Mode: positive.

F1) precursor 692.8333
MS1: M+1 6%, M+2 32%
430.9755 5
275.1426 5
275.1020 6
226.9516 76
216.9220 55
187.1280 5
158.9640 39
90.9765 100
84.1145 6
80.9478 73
Likely inorganic or metal-containing ion. (p = 0.80). Elutes at 8.5 min. Collision energy 50.

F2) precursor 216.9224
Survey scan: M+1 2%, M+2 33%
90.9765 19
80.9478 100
Reads as salt cluster ion (C2O2ClF3Na3+). (p = 0.97). Elutes at 8.5 min. Collision energy 50.

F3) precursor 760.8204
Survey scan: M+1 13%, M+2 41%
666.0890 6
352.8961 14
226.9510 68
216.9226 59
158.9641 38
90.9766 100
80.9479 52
Reads as salt cluster ion (C10H10O20ClNa12+). (p = 0.89). Elutes at 8.5 min. Collision energy 50.

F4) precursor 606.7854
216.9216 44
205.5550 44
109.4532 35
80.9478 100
Likely inorganic or metal-containing ion. A better scan would help confirm this. (p = 0.78). Elutes at 8.5 min. Collision energy 50.

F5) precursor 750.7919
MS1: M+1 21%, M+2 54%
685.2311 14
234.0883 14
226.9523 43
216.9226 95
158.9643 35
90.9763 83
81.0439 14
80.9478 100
Reads as salt cluster ion (C9H9O18Cl2Na12+). (p = 0.92). Elutes at 8.5 min. Collision energy 50.

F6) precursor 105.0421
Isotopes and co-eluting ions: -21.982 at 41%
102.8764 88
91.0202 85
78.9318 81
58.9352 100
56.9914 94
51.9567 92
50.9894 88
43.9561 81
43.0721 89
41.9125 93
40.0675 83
Composition C4H6N2Na+; not identified further. This ion alone may not settle the call. Some main peaks are unassigned, so the spectrum may be mixed. Elutes at 8.5 min. Collision energy 50.

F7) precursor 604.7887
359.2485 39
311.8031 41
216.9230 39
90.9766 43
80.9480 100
Likely inorganic or metal-containing ion. (p = 0.65). Elutes at 8.5 min. Collision energy 50.

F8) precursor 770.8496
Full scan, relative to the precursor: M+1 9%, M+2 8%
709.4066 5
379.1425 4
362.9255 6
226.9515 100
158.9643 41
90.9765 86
Reads as salt cluster ion (C11H7O18F6Na10+). A better scan would help confirm this. (p = 0.88). Elutes at 8.5 min. Collision energy 50.

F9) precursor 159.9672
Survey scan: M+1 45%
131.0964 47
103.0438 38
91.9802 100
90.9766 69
Likely inorganic or metal-containing ion. A better scan would help confirm this. (p = 0.78). Elutes at 8.5 min. Collision energy 50.

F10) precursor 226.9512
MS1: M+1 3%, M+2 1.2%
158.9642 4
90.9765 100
Reads as salt cluster ion (C3H3O6Na4+). (p = 0.97). Elutes at 8.5 min. Collision energy 50.

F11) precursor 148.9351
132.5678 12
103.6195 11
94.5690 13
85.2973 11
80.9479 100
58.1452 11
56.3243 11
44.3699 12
Reads as salt cluster ion (CHO2ClNa3+). A better scan would help confirm this. (p = 0.95). Elutes at 8.5 min. Collision energy 50.

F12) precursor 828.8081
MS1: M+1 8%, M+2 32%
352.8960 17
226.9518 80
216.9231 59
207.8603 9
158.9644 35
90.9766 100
Reads as salt cluster ion (C11H11O22ClNa13+). (p = 0.81). Elutes at 8.5 min. Collision energy 50.

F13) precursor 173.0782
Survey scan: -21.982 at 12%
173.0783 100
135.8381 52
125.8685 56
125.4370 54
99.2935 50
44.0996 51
Composition C6H14NaO4+; not identified further. This ion alone may not settle the call. Some main peaks are unassigned, so the spectrum may be mixed. Elutes at 8.5 min. Collision energy 50.

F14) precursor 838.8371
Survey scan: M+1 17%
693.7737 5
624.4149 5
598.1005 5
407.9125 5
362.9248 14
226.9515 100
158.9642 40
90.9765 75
Reads as salt cluster ion (C12H12O24Na13+). A better scan would help confirm this. (p = 0.88). Elutes at 8.5 min. Collision energy 50.

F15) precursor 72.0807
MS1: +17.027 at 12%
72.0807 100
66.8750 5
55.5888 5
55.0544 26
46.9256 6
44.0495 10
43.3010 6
C4H10N+; most likely C4H9N as [M+H]+. No structure assigned. (p = 0.93). Elutes at 8.5 min. Collision energy 50.
Peaks:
- 44.0495 C2H6N+ loss of C2H4
- 55.0544 C4H7+ loss of NH3
- 72.0807 C4H10N+ (precursor)
Chance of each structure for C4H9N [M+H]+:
- Pyrrolidine, C1CCNC1 18%
- but-1-en-2-amine, C=C(N)CC 4%
- N-methylprop-1-en-2-amine, C=C(C)NC 4%
- other 74%

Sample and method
Organism: Homo sapiens (uninfected)
MS platform: Thermo Orbitrap Exploris 240
Health: uninfected
Material: red blood cells
Dose: 41 µM
Time: 8 h
Sample: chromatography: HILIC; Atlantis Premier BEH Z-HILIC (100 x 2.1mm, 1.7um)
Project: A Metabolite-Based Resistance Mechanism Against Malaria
